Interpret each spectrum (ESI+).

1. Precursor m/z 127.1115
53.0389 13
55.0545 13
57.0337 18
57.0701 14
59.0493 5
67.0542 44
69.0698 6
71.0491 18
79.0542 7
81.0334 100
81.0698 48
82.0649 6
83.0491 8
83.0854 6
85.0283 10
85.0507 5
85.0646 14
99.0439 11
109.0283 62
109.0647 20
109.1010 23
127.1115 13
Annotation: C8H15O+; most likely C8H14O as [M+H]+. No structure assigned. Eluted at 0.1 min.
Fragment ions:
127.1115 = precursor
109.1010 = C8H13+ (H2O lost)
85.0646 = C5H9O+ (C3H6 lost)
83.0854 = C6H11+ (C2H4O lost)
83.0491 = C5H7O+ (C3H8 lost)
81.0698 = C6H9+ (C2H6O lost)
79.0542 = C6H7+ (C2H8O lost)
71.0491 = C4H7O+ (C4H8 lost)
69.0698 = C5H9+ (C3H6O lost)
67.0542 = C5H7+ (C3H8O lost)
59.0493 = C3H7O+ (C5H8 lost)
57.0701 = C4H9+ (C4H6O lost)
57.0337 = C3H5O+ (C5H10 lost)
55.0545 = C4H7+ (C4H8O lost)
53.0389 = C4H5+ (C4H10O lost)

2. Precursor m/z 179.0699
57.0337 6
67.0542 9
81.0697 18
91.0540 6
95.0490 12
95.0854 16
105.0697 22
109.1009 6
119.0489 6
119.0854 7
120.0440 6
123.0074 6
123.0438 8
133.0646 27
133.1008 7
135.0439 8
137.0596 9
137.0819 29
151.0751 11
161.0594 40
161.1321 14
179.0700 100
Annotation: C10H11O3+; most likely C10H10O3 as [M+H]+. No structure assigned. Eluted at 0.1 min.
Fragment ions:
179.0700 = precursor
161.0594 = C10H9O2+ (H2O lost)
151.0751 = C9H11O2+ (CO lost)
137.0596 = C8H9O2+ (C2H2O lost)
135.0439 = C8H7O2+ (C2H4O lost)
133.0646 = C9H9O+ (CH2O2 lost)
123.0438 = C7H7O2+ (C3H4O lost)
119.0489 = C8H7O+ (C2H4O2 lost)
105.0697 = C8H9+ (C2H2O3 lost)
95.0854 = C7H11+ (C3O3 lost)
95.0490 = C6H7O+ (C4H4O2 lost)
91.0540 = C7H7+ (C3H4O3 lost)
81.0697 = C6H9+ (C4H2O3 lost)
67.0542 = C5H7+
57.0337 = C3H5O+

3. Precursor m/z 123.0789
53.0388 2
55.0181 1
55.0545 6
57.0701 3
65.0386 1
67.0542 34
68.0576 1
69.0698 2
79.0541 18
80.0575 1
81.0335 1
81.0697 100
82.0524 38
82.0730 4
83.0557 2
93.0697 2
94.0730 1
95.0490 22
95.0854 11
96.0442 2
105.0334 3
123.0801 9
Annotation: Fragments with one fitting formula: 95.0854 C7H11+, 95.0490 C6H7O+, 81.0697 C6H9+, 79.0541 C6H7+, 67.0542 C5H7+, 55.0545 C4H7+. No formula scored well. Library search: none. Eluted at 0.2 min.

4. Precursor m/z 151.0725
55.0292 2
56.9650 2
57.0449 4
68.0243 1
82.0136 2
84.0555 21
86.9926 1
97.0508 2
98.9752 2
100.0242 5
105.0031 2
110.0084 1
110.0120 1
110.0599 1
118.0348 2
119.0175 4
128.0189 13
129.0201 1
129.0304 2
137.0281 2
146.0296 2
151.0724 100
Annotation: Fragments with one fitting formula: 110.0599 C6H8NO+, 97.0508 C3H5N4+, 84.0555 C3H6N3+, 68.0243 C2H2N3+, 57.0449 C2H5N2+. No formula scored well. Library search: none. Eluted at 0.3 min.

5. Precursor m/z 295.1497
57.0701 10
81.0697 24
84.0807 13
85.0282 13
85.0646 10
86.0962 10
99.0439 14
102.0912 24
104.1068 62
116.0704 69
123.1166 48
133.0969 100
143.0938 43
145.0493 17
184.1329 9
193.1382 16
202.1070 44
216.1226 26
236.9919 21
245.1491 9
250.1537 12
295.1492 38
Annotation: C11H23N2O7+; most likely C11H22N2O7 as [M+H]+. No structure assigned. A better scan would help confirm this. Eluted at 0.2 min.
Fragment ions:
295.1492 = precursor
216.1226 = C10H18NO4+ (CH5NO3 lost)
202.1070 = C9H16NO4+ (C2H7NO3 lost)
184.1329 = C10H18NO2+
145.0493 = C6H9O4+
133.0969 = C5H13N2O2+
123.1166 = C9H15+
116.0704 = C5H10NO2+
104.1068 = C5H14NO+
102.0912 = C5H12NO+
99.0439 = C5H7O2+
86.0962 = C5H12N+
85.0646 = C5H9O+
85.0282 = C4H5O2+
84.0807 = C5H10N+
81.0697 = C6H9+
57.0701 = C4H9+

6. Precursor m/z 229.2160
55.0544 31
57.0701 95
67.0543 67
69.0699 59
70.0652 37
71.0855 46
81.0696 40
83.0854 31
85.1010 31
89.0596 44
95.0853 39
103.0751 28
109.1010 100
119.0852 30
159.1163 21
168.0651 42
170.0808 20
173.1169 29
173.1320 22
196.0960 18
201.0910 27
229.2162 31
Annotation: Fragments with one fitting formula: 103.0751 C5H11O2+, 89.0596 C4H9O2+, 85.1010 C6H13+, 83.0854 C6H11+, 71.0855 C5H11+, 69.0699 C5H9+, 57.0701 C4H9+, 55.0544 C4H7+. Often a marker: 89.0596 (polyethylene glycol unit); isomers are possible. No formula scored well. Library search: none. Eluted at 0.2 min.

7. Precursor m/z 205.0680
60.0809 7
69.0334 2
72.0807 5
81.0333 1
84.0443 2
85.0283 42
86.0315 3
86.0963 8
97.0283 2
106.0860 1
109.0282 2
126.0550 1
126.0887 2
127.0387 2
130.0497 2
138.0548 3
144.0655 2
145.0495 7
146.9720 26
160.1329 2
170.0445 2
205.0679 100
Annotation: Fragments with one fitting formula: 138.0548 C7H8NO2+. No formula scored well. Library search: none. Eluted at 0.3 min.

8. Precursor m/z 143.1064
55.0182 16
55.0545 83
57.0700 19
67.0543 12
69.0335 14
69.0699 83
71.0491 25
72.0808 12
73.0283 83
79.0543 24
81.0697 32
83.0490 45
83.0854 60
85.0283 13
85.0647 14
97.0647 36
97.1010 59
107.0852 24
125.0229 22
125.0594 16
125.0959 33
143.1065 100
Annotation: Neutral losses: H2O to 125.0959, CH2O2 to 97.1010, C2H6O to 97.0647, C2H4O2 to 83.0854. Fragments with one fitting formula: 125.0959 C8H13O+, 97.1010 C7H13+, 97.0647 C6H9O+, 85.0647 C5H9O+, 85.0283 C4H5O2+, 83.0854 C6H11+, 83.0490 C5H7O+, 81.0697 C6H9+, 73.0283 C3H5O2+, 72.0808 C4H10N+, 71.0491 C4H7O+, 69.0699 C5H9+, 69.0335 C4H5O+, 67.0543 C5H7+, 57.0700 C4H9+, 55.0545 C4H7+, 55.0182 C3H3O+. No formula scored well. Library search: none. Eluted at 0.1 min.

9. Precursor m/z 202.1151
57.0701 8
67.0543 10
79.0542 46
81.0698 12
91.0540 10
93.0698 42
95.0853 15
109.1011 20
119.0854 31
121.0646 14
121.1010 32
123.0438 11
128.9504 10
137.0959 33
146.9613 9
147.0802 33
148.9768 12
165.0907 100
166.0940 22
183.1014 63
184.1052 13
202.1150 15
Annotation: C10H17O4+; most likely C10H16O4 as [M+H]+. No structure assigned. The selected precursor is its M+1 isotope peak. Eluted at 0.2 min.

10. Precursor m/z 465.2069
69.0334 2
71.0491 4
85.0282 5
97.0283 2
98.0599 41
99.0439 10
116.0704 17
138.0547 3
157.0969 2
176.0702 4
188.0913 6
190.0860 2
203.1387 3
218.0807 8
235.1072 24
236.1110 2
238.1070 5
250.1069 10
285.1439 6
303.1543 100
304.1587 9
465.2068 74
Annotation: Tentatively COC1=C(NC(CCC(N)=O)COC2OC(CO)C(O)C(O)C2O)CC(O)(CO)CC1=O or a related isomer (C19H32N2O11, [M+H]+). Eluted at 0.3 min.
Fragment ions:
465.2068 = precursor
303.1543 = C13H23N2O6+
285.1439 = C13H21N2O5+
250.1069 = C13H16NO4+
238.1070 = C12H16NO4+
235.1072 = C12H15N2O3+
218.0807 = C12H12NO3+
188.0913 = C8H14NO4+
176.0702 = C10H10NO2+
116.0704 = C5H10NO2+
99.0439 = C5H7O2+
98.0599 = C5H8NO+
85.0282 = C4H5O2+
Ranked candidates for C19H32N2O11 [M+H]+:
COC1=C(NC(CCC(N)=O)COC2OC(CO)C(O)C(O)C2O)CC(O)(CO)CC1=O, p=0.26
COC1=C(NC(CCC(N)=O)COC2C(CO)OC(O)C(O)C2O)CC(O)(CO)CC1=O, p=0.13
not listed, p=0.61

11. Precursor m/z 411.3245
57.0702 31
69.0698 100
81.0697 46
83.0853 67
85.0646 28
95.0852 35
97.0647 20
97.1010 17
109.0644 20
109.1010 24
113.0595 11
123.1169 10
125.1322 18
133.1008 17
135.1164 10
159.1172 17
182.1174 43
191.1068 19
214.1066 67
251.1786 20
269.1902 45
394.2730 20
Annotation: Fragments with one fitting formula: 135.1164 C10H15+, 133.1008 C10H13+, 125.1322 C9H17+, 123.1169 C9H15+, 113.0595 C6H9O2+, 109.1010 C8H13+, 109.0644 C7H9O+, 97.1010 C7H13+, 97.0647 C6H9O+, 95.0852 C7H11+, 85.0646 C5H9O+, 83.0853 C6H11+, 81.0697 C6H9+, 69.0698 C5H9+, 57.0702 C4H9+. No formula scored well. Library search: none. Eluted at 0.2 min.

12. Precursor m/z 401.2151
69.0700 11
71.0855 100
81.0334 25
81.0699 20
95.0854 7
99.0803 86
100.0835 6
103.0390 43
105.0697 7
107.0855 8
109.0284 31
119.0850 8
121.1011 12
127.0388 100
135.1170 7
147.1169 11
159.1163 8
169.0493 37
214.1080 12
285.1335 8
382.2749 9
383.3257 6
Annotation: Tentative composition C20H33O8+. A better scan would help confirm this. Eluted at 0.2 min.
Fragment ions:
285.1335 = C14H21O6+
169.0493 = C8H9O4+
159.1163 = C12H15+
147.1169 = C11H15+
135.1170 = C10H15+
127.0388 = C6H7O3+
119.0850 = C9H11+
109.0284 = C6H5O2+
107.0855 = C8H11+
105.0697 = C8H9+
103.0390 = C4H7O3+
99.0803 = C6H11O+
95.0854 = C7H11+
81.0699 = C6H9+
81.0334 = C5H5O+
71.0855 = C5H11+
69.0700 = C5H9+

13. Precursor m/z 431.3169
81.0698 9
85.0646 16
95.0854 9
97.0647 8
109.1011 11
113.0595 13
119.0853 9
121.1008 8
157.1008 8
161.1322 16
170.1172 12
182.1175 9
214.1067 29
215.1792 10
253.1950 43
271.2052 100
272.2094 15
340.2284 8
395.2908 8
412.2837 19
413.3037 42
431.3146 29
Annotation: Fragments with one fitting formula: 170.1172 C9H16NO2+, 161.1322 C12H17+, 157.1008 C12H13+, 119.0853 C9H11+, 113.0595 C6H9O2+, 109.1011 C8H13+, 97.0647 C6H9O+, 95.0854 C7H11+, 85.0646 C5H9O+, 81.0698 C6H9+. No formula scored well. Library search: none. Eluted at 0.2 min.

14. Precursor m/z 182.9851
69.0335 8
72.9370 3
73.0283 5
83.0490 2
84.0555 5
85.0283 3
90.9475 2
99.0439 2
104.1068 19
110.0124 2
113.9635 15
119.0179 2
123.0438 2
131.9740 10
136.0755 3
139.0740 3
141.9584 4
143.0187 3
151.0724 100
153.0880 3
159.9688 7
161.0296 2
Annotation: Likely iron adduct ion: FeC5H7N2O2+. A better scan would help confirm this. Eluted at 0.2 min.

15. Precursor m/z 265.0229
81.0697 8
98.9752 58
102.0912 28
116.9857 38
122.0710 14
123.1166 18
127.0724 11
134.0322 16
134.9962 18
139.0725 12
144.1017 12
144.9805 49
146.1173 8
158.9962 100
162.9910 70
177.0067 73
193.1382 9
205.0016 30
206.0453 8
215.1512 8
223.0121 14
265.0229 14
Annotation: Likely calcium adduct ion: CaC7H13O8+. Eluted at 0.3 min.

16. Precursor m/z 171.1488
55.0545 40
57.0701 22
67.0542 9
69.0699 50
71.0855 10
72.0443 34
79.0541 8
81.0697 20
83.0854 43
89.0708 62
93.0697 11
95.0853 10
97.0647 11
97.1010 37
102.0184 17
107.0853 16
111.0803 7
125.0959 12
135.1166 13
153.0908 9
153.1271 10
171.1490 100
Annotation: C9H19N2O+; most likely C9H18N2O as [M+H]+. No structure assigned. A better scan would help confirm this. Eluted at 0.1 min.
Fragment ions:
171.1490 = precursor
125.0959 = C8H13O+ (CH6N2 lost)
111.0803 = C7H11O+ (C2H8N2 lost)
107.0853 = C8H11+ (CH8N2O lost)
97.1010 = C7H13+ (C2H6N2O lost)
97.0647 = C6H9O+ (C3H10N2 lost)
95.0853 = C7H11+ (C2H8N2O lost)
93.0697 = C7H9+ (C2H10N2O lost)
89.0708 = C3H9N2O+ (C6H10 lost)
83.0854 = C6H11+ (C3H8N2O lost)
81.0697 = C6H9+ (C3H10N2O lost)
79.0541 = C6H7+ (C3H12N2O lost)
72.0443 = C3H6NO+ (C6H13N lost)
71.0855 = C5H11+
69.0699 = C5H9+
67.0542 = C5H7+
57.0701 = C4H9+
55.0545 = C4H7+
Ranked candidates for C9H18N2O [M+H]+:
3-Cyclohexyl-1,1-dimethylurea, CN(C)C(=O)NC1CCCCC1, p=0.36
not listed, p=0.64

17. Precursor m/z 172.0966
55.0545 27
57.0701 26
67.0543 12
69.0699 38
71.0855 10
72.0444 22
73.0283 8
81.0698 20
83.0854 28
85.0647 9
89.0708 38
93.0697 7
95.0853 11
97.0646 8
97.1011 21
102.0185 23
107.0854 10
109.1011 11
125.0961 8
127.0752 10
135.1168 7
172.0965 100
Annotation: C8H14NO3+; most likely C8H13NO3 as [M+H]+. No structure assigned. Eluted at 0.1 min.
Fragment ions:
172.0965 = precursor
127.0752 = C7H11O2+ (CH3NO lost)
102.0185 = C3H4NO3+ (C5H10 lost)
97.1011 = C7H13+ (CHNO3 lost)
97.0646 = C6H9O+ (C2H5NO2 lost)
95.0853 = C7H11+ (CH3NO3 lost)
93.0697 = C7H9+ (CH5NO3 lost)
85.0647 = C5H9O+ (C3H5NO2 lost)
83.0854 = C6H11+ (C2H3NO3 lost)
81.0698 = C6H9+ (C2H5NO3 lost)
73.0283 = C3H5O2+ (C5H9NO lost)
72.0444 = C3H6NO+
71.0855 = C5H11+
69.0699 = C5H9+
67.0543 = C5H7+
57.0701 = C4H9+
55.0545 = C4H7+

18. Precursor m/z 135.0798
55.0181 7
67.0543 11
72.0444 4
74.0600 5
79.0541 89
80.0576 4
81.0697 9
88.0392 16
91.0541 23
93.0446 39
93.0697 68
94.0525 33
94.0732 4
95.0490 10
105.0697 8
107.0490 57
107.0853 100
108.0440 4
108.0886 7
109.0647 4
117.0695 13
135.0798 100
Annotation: Composition C9H11O+; not identified further. A better scan would help confirm this. Eluted at 0.1 min.
Fragment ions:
135.0798 = precursor
117.0695 = C9H9+ (H2O lost)
109.0647 = C7H9O+ (C2H2 lost)
107.0853 = C8H11+ (CO lost)
107.0490 = C7H7O+ (C2H4 lost)
105.0697 = C8H9+ (CH2O lost)
95.0490 = C6H7O+ (C3H4 lost)
93.0697 = C7H9+ (C2H2O lost)
91.0541 = C7H7+ (C2H4O lost)
81.0697 = C6H9+ (C3H2O lost)
79.0541 = C6H7+ (C3H4O lost)
67.0543 = C5H7+ (C4H4O lost)
55.0181 = C3H3O+ (C6H8 lost)

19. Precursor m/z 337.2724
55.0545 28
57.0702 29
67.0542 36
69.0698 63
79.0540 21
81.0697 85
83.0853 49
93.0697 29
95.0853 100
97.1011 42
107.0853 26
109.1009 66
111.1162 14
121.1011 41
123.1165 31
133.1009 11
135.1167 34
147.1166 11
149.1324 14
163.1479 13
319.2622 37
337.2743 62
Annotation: Tentatively the lipid MG 18:2 (C21H38O4, [M+H-H2O]+). Eluted at 0.2 min.
Fragment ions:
337.2743 = precursor
319.2622 = C21H35O2+ (H2O lost)
163.1479 = C12H19+
149.1324 = C11H17+
147.1166 = C11H15+
135.1167 = C10H15+
133.1009 = C10H13+
123.1165 = C9H15+
111.1162 = C8H15+
109.1009 = C8H13+
107.0853 = C8H11+
97.1011 = C7H13+
95.0853 = C7H11+
93.0697 = C7H9+
83.0853 = C6H11+
81.0697 = C6H9+
79.0540 = C6H7+
69.0698 = C5H9+
67.0542 = C5H7+
57.0702 = C4H9+
55.0545 = C4H7+

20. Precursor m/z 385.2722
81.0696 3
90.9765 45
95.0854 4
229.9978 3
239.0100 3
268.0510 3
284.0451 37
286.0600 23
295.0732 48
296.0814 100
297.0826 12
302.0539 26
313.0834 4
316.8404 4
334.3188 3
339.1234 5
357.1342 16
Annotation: Tentative composition C25H37O3+. A better scan would help confirm this. Some main peaks are unassigned, so the spectrum may be mixed. Eluted at 0.2 min.

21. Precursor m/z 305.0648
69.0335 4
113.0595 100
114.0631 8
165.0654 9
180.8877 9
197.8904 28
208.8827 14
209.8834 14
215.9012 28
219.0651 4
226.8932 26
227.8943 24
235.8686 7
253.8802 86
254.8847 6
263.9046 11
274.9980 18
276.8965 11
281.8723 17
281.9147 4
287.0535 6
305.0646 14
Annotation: Likely inorganic or metal-containing ion. Eluted at 0.2 min.

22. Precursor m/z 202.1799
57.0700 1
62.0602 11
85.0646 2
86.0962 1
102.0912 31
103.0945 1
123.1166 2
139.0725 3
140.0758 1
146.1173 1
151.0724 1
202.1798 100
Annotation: [M+H]+ of C11H23NO2, probably 4-Hydroxy-1-(2-hydroxyethyl)-2,2,6,6-tetramethylpiperidine, CC1(C)CC(O)CC(C)(C)N1CCO. Eluted at 0.3 min.
Fragment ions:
202.1798 = precursor
146.1173 = C7H16NO2+ (C4H8 lost)
123.1166 = C9H15+ (C2H9NO2 lost)
102.0912 = C5H12NO+
85.0646 = C5H9O+
62.0602 = C2H8NO+
Ranked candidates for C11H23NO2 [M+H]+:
4-Hydroxy-1-(2-hydroxyethyl)-2,2,6,6-tetramethylpiperidine, CC1(C)CC(O)CC(C)(C)N1CCO, p=0.78
1-(2-hydroxyethyl)-2,2,5,6-tetramethylpiperidin-4-ol, CC1C(O)CC(C)(C)N(CCO)C1C, p=0.04
1-(2-hydroxyethyl)-2,2,5,5-tetramethylpiperidin-4-ol, CC1(C)CN(CCO)C(C)(C)CC1O, p=0.04
not listed, p=0.14

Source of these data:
Species: Alternaria
MS platform: Q Exactive
Extract: ethyl acetate
Time: 3 weeks
Material: fungal culture extract
Method: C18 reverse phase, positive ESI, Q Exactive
Dataset: Chemical and Genetic Fungal Diversity
